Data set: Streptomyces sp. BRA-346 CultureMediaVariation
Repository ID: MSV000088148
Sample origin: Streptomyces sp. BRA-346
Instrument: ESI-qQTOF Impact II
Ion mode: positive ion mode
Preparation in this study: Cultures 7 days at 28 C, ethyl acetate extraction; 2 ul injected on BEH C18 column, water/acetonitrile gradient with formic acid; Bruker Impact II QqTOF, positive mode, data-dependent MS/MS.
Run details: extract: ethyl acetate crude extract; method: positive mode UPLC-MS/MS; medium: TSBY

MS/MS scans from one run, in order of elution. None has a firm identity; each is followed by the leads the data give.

{"title": 1, "rt_seconds": 446, "precursor": 231.0591, "mz": [88.021, 89.038, 116.049, 144.044, 145.048], "intensity": [128, 43, 174, 1000, 63], "assignment": ["C3H6NS+", "C7H5+", "C8H6N+", "C9H6NO+", ""]}
Assignment: [M+H]+ of C12H10N2OS; best candidate, uncertain: 3-(4,5-dihydro-1,3-thiazole-2-carbonyl)-1H-indole, O=C(C1=NCCS1)c1c[nH]c2ccccc12. Class: Indoles and derivatives.
Ranked candidates for C12H10N2OS [M+H]+: 0.56 3-(4,5-dihydro-1,3-thiazole-2-carbonyl)-1H-indole, O=C(C1=NCCS1)c1c[nH]c2ccccc12 | 0.44 not listed

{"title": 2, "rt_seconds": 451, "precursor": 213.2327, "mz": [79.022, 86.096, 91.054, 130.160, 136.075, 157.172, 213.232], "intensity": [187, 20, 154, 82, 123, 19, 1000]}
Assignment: Ion formula C13H29N2+; adduct and structure open. This scan alone may not settle the call.

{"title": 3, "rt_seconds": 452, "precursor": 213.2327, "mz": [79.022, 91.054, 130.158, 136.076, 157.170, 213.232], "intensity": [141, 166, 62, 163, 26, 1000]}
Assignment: Ion formula C13H29N2+; adduct and structure open. This scan alone may not settle the call.

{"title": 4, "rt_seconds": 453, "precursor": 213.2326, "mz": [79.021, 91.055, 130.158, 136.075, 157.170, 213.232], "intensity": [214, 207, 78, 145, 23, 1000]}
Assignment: Ion formula C13H29N2+; adduct and structure open. This scan alone may not settle the call.

{"title": 5, "rt_seconds": 453, "precursor": 322.1276, "mz": [69.033, 120.046, 127.075, 139.077, 146.061, 157.087, 160.078, 164.071, 165.075, 188.073], "intensity": [65, 180, 89, 42, 657, 47, 101, 1000, 53, 41], "assignment": ["C4H5O+", "", "C7H11O2+", "", "C9H8NO+", "C8H13O3+", "", "C9H10NO2+", "", ""]}
Assignment: Ion C16H20NO6+, likely [M+H]+ of C16H19NO6; structure open.

{"title": 6, "rt_seconds": 453, "precursor": 322.1292, "mz": [91.056, 120.045, 122.061, 127.076, 146.060, 147.064, 160.074, 161.101, 164.070, 165.075], "intensity": [33, 190, 91, 128, 622, 38, 82, 31, 1000, 35], "assignment": ["", "C7H6NO+", "C7H8NO+", "C7H11O2+", "C9H8NO+", "", "", "", "C9H10NO2+", ""]}
Assignment: Ion C16H20NO6+, likely [M+H]+ of C16H19NO6; structure open.

{"title": 7, "rt_seconds": 454, "precursor": 322.1284, "mz": [120.044, 127.077, 146.060, 160.075, 164.071, 165.074], "intensity": [151, 91, 708, 48, 1000, 45], "assignment": ["C7H6NO+", "", "C9H8NO+", "C10H10NO+", "C9H10NO2+", ""]}
Assignment: Ion C16H20NO6+, likely [M+H]+ of C16H19NO6; structure open.

{"title": 8, "rt_seconds": 458, "precursor": 409.1867, "mz": [132.045, 133.047, 149.071, 150.057, 150.077, 173.072, 184.073, 200.073, 201.066, 213.065, 217.098, 243.114], "intensity": [691, 45, 1000, 78, 57, 55, 42, 105, 931, 64, 57, 148], "assignment": ["C8H6NO+", "", "C8H9N2O+", "", "", "C10H9N2O+", "", "", "C11H9N2O2+", "C12H9N2O2+", "C12H13N2O2+", "C14H15N2O2+"]}
Assignment: Tentative composition C22H25N4O4+.

{"title": 9, "rt_seconds": 460, "precursor": 211.0876, "mz": [70.065, 86.097, 91.055, 115.054, 116.057, 140.049, 142.065, 167.059, 168.069, 169.076, 185.072, 193.077, 194.081, 211.087], "intensity": [24, 26, 26, 262, 40, 93, 16, 36, 52, 161, 17, 96, 20, 1000], "assignment": ["", "", "C7H7+", "C9H7+", "", "C10H6N+", "C10H8N+", "", "C11H8N2+•", "C11H9N2+", "C11H9N2O+", "C13H9N2+", "", "C13H11N2O+ (precursor)"]}
Assignment: Tentatively 1-acetyl beta carboline, CC(=O)c1nccc2c1[nH]c1ccccc12 or a related isomer (C13H10N2O, [M+H]+).
Ranked candidates for C13H10N2O [M+H]+: 0.47 1-acetyl beta carboline, CC(=O)c1nccc2c1[nH]c1ccccc12 | 0.06 1-(1H-perimidin-2-yl)ethanone, CC(=O)C1=Nc2cccc3cccc(c23)N1 | 0.03 1-(9H-pyrido[3,4-b]indol-4-yl)ethanone, CC(=O)c1cncc2[nH]c3ccccc3c12 | 0.44 not listed

{"title": 10, "rt_seconds": 460, "precursor": 211.0864, "mz": [70.065, 115.054, 116.059, 139.056, 140.049, 141.057, 166.058, 167.060, 168.069, 169.076, 170.082, 192.068, 193.076, 211.086], "intensity": [13, 195, 13, 11, 88, 8, 10, 25, 35, 132, 14, 13, 85, 1000], "assignment": ["", "C9H7+", "", "", "C10H6N+", "", "", "C11H7N2+", "C11H8N2+•", "C11H9N2+", "", "", "C13H9N2+", "C13H11N2O+ (precursor)"]}
Assignment: Tentatively 1-acetyl beta carboline, CC(=O)c1nccc2c1[nH]c1ccccc12 or a related isomer (C13H10N2O, [M+H]+).
Ranked candidates for C13H10N2O [M+H]+: 0.48 1-acetyl beta carboline, CC(=O)c1nccc2c1[nH]c1ccccc12 | 0.06 1-(1H-perimidin-2-yl)ethanone, CC(=O)C1=Nc2cccc3cccc(c23)N1 | 0.03 1-(9H-pyrido[3,4-b]indol-4-yl)ethanone, CC(=O)c1cncc2[nH]c3ccccc3c12 | 0.43 not listed

{"title": 11, "rt_seconds": 460, "precursor": 305.1860, "mz": [101.096, 142.067, 145.123, 160.077, 161.070, 168.062, 187.086, 188.089, 200.067, 305.184], "intensity": [103, 53, 37, 93, 111, 31, 1000, 79, 37, 353], "assignment": ["C6H13O+", "", "", "", "C9H9N2O+", "", "C11H11N2O+", "", "", "C17H25N2O3+ (precursor)"]}
Assignment: Tentative composition C17H25N2O3+. This ion alone may not settle the call.

{"title": 12, "rt_seconds": 460, "precursor": 211.0866, "mz": [113.041, 115.054, 116.057, 139.054, 140.049, 141.055, 142.066, 167.061, 168.068, 169.076, 170.080, 192.068, 193.076, 211.087], "intensity": [10, 219, 10, 17, 95, 13, 19, 26, 51, 152, 14, 17, 92, 1000], "assignment": ["", "C9H7+", "", "C11H7+", "C10H6N+", "", "C10H8N+", "C11H7N2+", "C11H8N2+•", "C11H9N2+", "", "", "C13H9N2+", "C13H11N2O+ (precursor)"]}
Assignment: Tentatively 1-acetyl beta carboline, CC(=O)c1nccc2c1[nH]c1ccccc12 or a related isomer (C13H10N2O, [M+H]+).
Ranked candidates for C13H10N2O [M+H]+: 0.48 1-acetyl beta carboline, CC(=O)c1nccc2c1[nH]c1ccccc12 | 0.06 1-(1H-perimidin-2-yl)ethanone, CC(=O)C1=Nc2cccc3cccc(c23)N1 | 0.03 1-(9H-pyrido[3,4-b]indol-4-yl)ethanone, CC(=O)c1cncc2[nH]c3ccccc3c12 | 0.43 not listed

{"title": 13, "rt_seconds": 461, "precursor": 211.0863, "mz": [115.054, 139.056, 140.050, 141.057, 142.065, 167.061, 168.068, 169.076, 170.080, 192.068, 193.076, 194.082, 211.087], "intensity": [217, 7, 102, 11, 15, 29, 47, 136, 8, 16, 107, 8, 1000], "assignment": ["C9H7+", "", "C10H6N+", "", "C10H8N+", "C11H7N2+", "C11H8N2+•", "C11H9N2+", "", "", "C13H9N2+", "", "C13H11N2O+ (precursor)"]}
Assignment: Tentatively 1-acetyl beta carboline, CC(=O)c1nccc2c1[nH]c1ccccc12 or a related isomer (C13H10N2O, [M+H]+).
Ranked candidates for C13H10N2O [M+H]+: 0.48 1-acetyl beta carboline, CC(=O)c1nccc2c1[nH]c1ccccc12 | 0.06 1-(1H-perimidin-2-yl)ethanone, CC(=O)C1=Nc2cccc3cccc(c23)N1 | 0.03 1-(9H-pyrido[3,4-b]indol-4-yl)ethanone, CC(=O)c1cncc2[nH]c3ccccc3c12 | 0.43 not listed

{"title": 14, "rt_seconds": 461, "precursor": 211.0864, "mz": [115.054, 139.055, 140.049, 141.055, 142.065, 167.061, 168.068, 169.076, 170.078, 185.071, 192.068, 193.076, 194.077, 211.086], "intensity": [241, 13, 91, 16, 15, 28, 59, 137, 9, 10, 24, 99, 9, 1000], "assignment": ["C9H7+", "C11H7+", "C10H6N+", "", "C10H8N+", "C11H7N2+", "C11H8N2+•", "C11H9N2+", "", "C11H9N2O+", "C13H8N2+•", "C13H9N2+", "", "C13H11N2O+ (precursor)"]}
Assignment: Tentatively 1-acetyl beta carboline, CC(=O)c1nccc2c1[nH]c1ccccc12 or a related isomer (C13H10N2O, [M+H]+).
Ranked candidates for C13H10N2O [M+H]+: 0.48 1-acetyl beta carboline, CC(=O)c1nccc2c1[nH]c1ccccc12 | 0.06 1-(1H-perimidin-2-yl)ethanone, CC(=O)C1=Nc2cccc3cccc(c23)N1 | 0.03 1-(9H-pyrido[3,4-b]indol-4-yl)ethanone, CC(=O)c1cncc2[nH]c3ccccc3c12 | 0.43 not listed

{"title": 15, "rt_seconds": 462, "precursor": 211.0865, "mz": [115.054, 139.055, 140.049, 141.057, 142.065, 167.060, 168.069, 169.076, 170.079, 185.072, 192.068, 193.076, 194.080, 211.087], "intensity": [244, 9, 99, 10, 16, 38, 55, 143, 13, 11, 20, 94, 8, 1000], "assignment": ["C9H7+", "", "C10H6N+", "", "C10H8N+", "C11H7N2+", "C11H8N2+•", "C11H9N2+", "", "C11H9N2O+", "", "C13H9N2+", "", "C13H11N2O+ (precursor)"]}
Assignment: Tentatively 1-acetyl beta carboline, CC(=O)c1nccc2c1[nH]c1ccccc12 or a related isomer (C13H10N2O, [M+H]+).
Ranked candidates for C13H10N2O [M+H]+: 0.48 1-acetyl beta carboline, CC(=O)c1nccc2c1[nH]c1ccccc12 | 0.06 1-(1H-perimidin-2-yl)ethanone, CC(=O)C1=Nc2cccc3cccc(c23)N1 | 0.03 1-(9H-pyrido[3,4-b]indol-4-yl)ethanone, CC(=O)c1cncc2[nH]c3ccccc3c12 | 0.43 not listed

{"title": 16, "rt_seconds": 462, "precursor": 211.0864, "mz": [115.054, 116.057, 139.056, 140.049, 141.057, 142.066, 167.060, 168.069, 169.076, 170.080, 185.072, 192.068, 193.076, 211.087], "intensity": [201, 14, 8, 74, 8, 11, 24, 42, 142, 7, 10, 17, 93, 1000], "assignment": ["C9H7+", "", "", "C10H6N+", "", "C10H8N+", "C11H7N2+", "C11H8N2+•", "C11H9N2+", "", "C11H9N2O+", "", "C13H9N2+", "C13H11N2O+ (precursor)"]}
Assignment: Tentatively 1-acetyl beta carboline, CC(=O)c1nccc2c1[nH]c1ccccc12 or a related isomer (C13H10N2O, [M+H]+).
Ranked candidates for C13H10N2O [M+H]+: 0.48 1-acetyl beta carboline, CC(=O)c1nccc2c1[nH]c1ccccc12 | 0.06 1-(1H-perimidin-2-yl)ethanone, CC(=O)C1=Nc2cccc3cccc(c23)N1 | 0.03 1-(9H-pyrido[3,4-b]indol-4-yl)ethanone, CC(=O)c1cncc2[nH]c3ccccc3c12 | 0.43 not listed

{"title": 17, "rt_seconds": 462, "precursor": 211.0862, "mz": [115.055, 116.059, 139.056, 140.050, 141.057, 142.065, 166.067, 167.061, 168.068, 169.076, 185.069, 192.068, 193.076, 211.087], "intensity": [203, 13, 10, 80, 18, 14, 8, 29, 43, 137, 7, 15, 106, 1000], "assignment": ["C9H7+", "", "", "C10H6N+", "", "C10H8N+", "", "C11H7N2+", "C11H8N2+•", "C11H9N2+", "", "", "C13H9N2+", "C13H11N2O+ (precursor)"]}
Assignment: Tentatively 1-acetyl beta carboline, CC(=O)c1nccc2c1[nH]c1ccccc12 or a related isomer (C13H10N2O, [M+H]+).
Ranked candidates for C13H10N2O [M+H]+: 0.48 1-acetyl beta carboline, CC(=O)c1nccc2c1[nH]c1ccccc12 | 0.06 1-(1H-perimidin-2-yl)ethanone, CC(=O)C1=Nc2cccc3cccc(c23)N1 | 0.03 1-(9H-pyrido[3,4-b]indol-4-yl)ethanone, CC(=O)c1cncc2[nH]c3ccccc3c12 | 0.43 not listed

{"title": 18, "rt_seconds": 463, "precursor": 211.0863, "mz": [79.020, 115.054, 116.056, 140.050, 142.066, 166.062, 167.060, 168.069, 169.076, 170.079, 185.072, 192.067, 193.076, 211.086], "intensity": [8, 208, 14, 77, 12, 8, 30, 32, 129, 11, 10, 10, 102, 1000], "assignment": ["", "C9H7+", "", "C10H6N+", "C10H8N+", "", "C11H7N2+", "C11H8N2+•", "C11H9N2+", "", "C11H9N2O+", "", "C13H9N2+", "C13H11N2O+ (precursor)"]}
Assignment: Tentatively 1-acetyl beta carboline, CC(=O)c1nccc2c1[nH]c1ccccc12 or a related isomer (C13H10N2O, [M+H]+).
Ranked candidates for C13H10N2O [M+H]+: 0.48 1-acetyl beta carboline, CC(=O)c1nccc2c1[nH]c1ccccc12 | 0.06 1-(1H-perimidin-2-yl)ethanone, CC(=O)C1=Nc2cccc3cccc(c23)N1 | 0.03 1-(9H-pyrido[3,4-b]indol-4-yl)ethanone, CC(=O)c1cncc2[nH]c3ccccc3c12 | 0.43 not listed

{"title": 19, "rt_seconds": 463, "precursor": 211.0863, "mz": [91.054, 115.054, 116.058, 139.055, 140.049, 141.056, 142.066, 167.060, 168.068, 169.076, 170.079, 192.069, 193.075, 211.087], "intensity": [11, 210, 14, 16, 59, 12, 23, 29, 43, 171, 13, 29, 88, 1000], "assignment": ["C7H7+", "C9H7+", "", "C11H7+", "C10H6N+", "", "C10H8N+", "C11H7N2+", "C11H8N2+•", "C11H9N2+", "", "C13H8N2+•", "C13H9N2+", "C13H11N2O+ (precursor)"]}
Assignment: Tentatively 1-acetyl beta carboline, CC(=O)c1nccc2c1[nH]c1ccccc12 or a related isomer (C13H10N2O, [M+H]+).
Ranked candidates for C13H10N2O [M+H]+: 0.48 1-acetyl beta carboline, CC(=O)c1nccc2c1[nH]c1ccccc12 | 0.06 1-(1H-perimidin-2-yl)ethanone, CC(=O)C1=Nc2cccc3cccc(c23)N1 | 0.03 1-(9H-pyrido[3,4-b]indol-4-yl)ethanone, CC(=O)c1cncc2[nH]c3ccccc3c12 | 0.43 not listed

{"title": 20, "rt_seconds": 463, "precursor": 211.0867, "mz": [70.067, 91.054, 98.061, 115.054, 116.056, 139.055, 140.050, 141.057, 167.061, 168.068, 169.077, 193.076, 211.087], "intensity": [19, 11, 12, 215, 11, 31, 82, 29, 24, 50, 152, 88, 1000], "assignment": ["", "C7H7+", "", "C9H7+", "", "C11H7+", "C10H6N+", "C10H7N+•", "C11H7N2+", "C11H8N2+•", "C11H9N2+", "C13H9N2+", "C13H11N2O+ (precursor)"]}
Assignment: Tentatively 1-acetyl beta carboline, CC(=O)c1nccc2c1[nH]c1ccccc12 or a related isomer (C13H10N2O, [M+H]+).
Ranked candidates for C13H10N2O [M+H]+: 0.47 1-acetyl beta carboline, CC(=O)c1nccc2c1[nH]c1ccccc12 | 0.06 1-(1H-perimidin-2-yl)ethanone, CC(=O)C1=Nc2cccc3cccc(c23)N1 | 0.03 1-(9H-pyrido[3,4-b]indol-4-yl)ethanone, CC(=O)c1cncc2[nH]c3ccccc3c12 | 0.44 not listed

{"title": 21, "rt_seconds": 464, "precursor": 211.0862, "mz": [115.054, 138.126, 140.051, 141.057, 167.058, 168.071, 169.076, 170.077, 192.072, 193.077, 211.086], "intensity": [200, 14, 65, 28, 15, 30, 147, 22, 19, 51, 1000], "assignment": ["C9H7+", "", "", "C10H7N+•", "", "", "C11H9N2+", "", "", "", "C13H11N2O+ (precursor)"]}
Assignment: Ion C13H11N2O+, likely [M+H]+ of C13H10N2O; structure open. This scan alone may not settle the call.
Ranked candidates for C13H10N2O [M+H]+: 0.16 1-acetyl beta carboline, CC(=O)c1nccc2c1[nH]c1ccccc12 | 0.04 1-(1H-perimidin-2-yl)ethanone, CC(=O)C1=Nc2cccc3cccc(c23)N1 | 0.80 not listed

{"title": 22, "rt_seconds": 464, "precursor": 211.0865, "mz": [70.066, 86.098, 91.056, 115.054, 140.049, 166.065, 167.061, 168.069, 169.077, 192.068, 193.076, 211.086], "intensity": [25, 26, 26, 230, 91, 32, 22, 61, 125, 32, 78, 1000], "assignment": ["", "", "", "C9H7+", "C10H6N+", "C12H8N+", "C11H7N2+", "C11H8N2+•", "C11H9N2+", "C13H8N2+•", "C13H9N2+", "C13H11N2O+ (precursor)"]}
Assignment: Tentatively 1-acetyl beta carboline, CC(=O)c1nccc2c1[nH]c1ccccc12 or a related isomer (C13H10N2O, [M+H]+).
Ranked candidates for C13H10N2O [M+H]+: 0.47 1-acetyl beta carboline, CC(=O)c1nccc2c1[nH]c1ccccc12 | 0.06 1-(1H-perimidin-2-yl)ethanone, CC(=O)C1=Nc2cccc3cccc(c23)N1 | 0.03 1-(9H-pyrido[3,4-b]indol-4-yl)ethanone, CC(=O)c1cncc2[nH]c3ccccc3c12 | 0.44 not listed

{"title": 23, "rt_seconds": 464, "precursor": 211.0865, "mz": [79.021, 86.097, 91.055, 115.054, 116.051, 140.050, 169.075, 192.065, 193.077, 211.086], "intensity": [53, 33, 44, 234, 29, 40, 115, 56, 62, 1000], "assignment": ["", "", "C7H7+", "C9H7+", "", "C10H6N+", "C11H9N2+", "", "C13H9N2+", "C13H11N2O+ (precursor)"]}
Assignment: Ion C13H11N2O+, likely [M+H]+ of C13H10N2O; structure open. This scan alone may not settle the call.
Ranked candidates for C13H10N2O [M+H]+: 0.16 1-acetyl beta carboline, CC(=O)c1nccc2c1[nH]c1ccccc12 | 0.04 1-(1H-perimidin-2-yl)ethanone, CC(=O)C1=Nc2cccc3cccc(c23)N1 | 0.80 not listed

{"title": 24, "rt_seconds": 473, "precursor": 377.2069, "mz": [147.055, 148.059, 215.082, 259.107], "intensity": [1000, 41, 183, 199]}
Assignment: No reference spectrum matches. Formula candidates: C20H29N2O5+ 0.58. The first would be C20H28N2O5 as [M+H]+. Assuming C20H29N2O5+: fragment formulas: 259.107 C14H15N2O3+, 215.082 C12H11N2O2+, 147.055 C8H7N2O+.

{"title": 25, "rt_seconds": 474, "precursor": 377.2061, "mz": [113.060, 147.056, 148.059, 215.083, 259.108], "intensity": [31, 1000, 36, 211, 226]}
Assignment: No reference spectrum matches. Formula: undetermined.

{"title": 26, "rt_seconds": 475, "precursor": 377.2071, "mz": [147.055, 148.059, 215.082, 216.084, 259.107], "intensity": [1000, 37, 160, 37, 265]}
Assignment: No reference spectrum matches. Formula candidates: C20H29N2O5+ 0.57. The first would be C20H28N2O5 as [M+H]+. Assuming C20H29N2O5+: main product ions: 259.107 C14H15N2O3+, 215.082 C12H11N2O2+, 147.055 C8H7N2O+.

{"title": 27, "rt_seconds": 479, "precursor": 239.2482, "mz": [101.107, 157.170, 158.175, 239.248], "intensity": [21, 227, 13, 1000], "assignment": ["C5H13N2+", "C9H21N2+", "", "C15H31N2+ (precursor)"]}
Assignment: Ion C15H31N2+, likely [M+H]+ of C15H30N2; structure open. Class: Organonitrogen compounds.
Ranked candidates for C15H30N2 [M+H]+: 0.18 CCCCN(C=NC1CCCCC1)CCCC (in silico) | 0.82 not listed

{"title": 28, "rt_seconds": 481, "precursor": 239.2478, "mz": [55.055, 101.108, 130.159, 157.170, 158.172, 239.248], "intensity": [7, 22, 9, 184, 11, 1000], "assignment": ["", "C5H13N2+", "C8H20N+", "C9H21N2+", "", "C15H31N2+ (precursor)"]}
Assignment: Ion C15H31N2+, likely [M+H]+ of C15H30N2; structure open. Class: Organonitrogen compounds.
Ranked candidates for C15H30N2 [M+H]+: 0.18 CCCCN(C=NC1CCCCC1)CCCC (in silico) | 0.82 not listed

{"title": 29, "rt_seconds": 481, "precursor": 239.2479, "mz": [55.055, 101.108, 157.170, 158.176, 239.248], "intensity": [9, 32, 179, 12, 1000], "assignment": ["", "C5H13N2+", "C9H21N2+", "", "C15H31N2+ (precursor)"]}
Assignment: Ion C15H31N2+, likely [M+H]+ of C15H30N2; structure open. Class: Organonitrogen compounds.
Ranked candidates for C15H30N2 [M+H]+: 0.18 CCCCN(C=NC1CCCCC1)CCCC (in silico) | 0.82 not listed
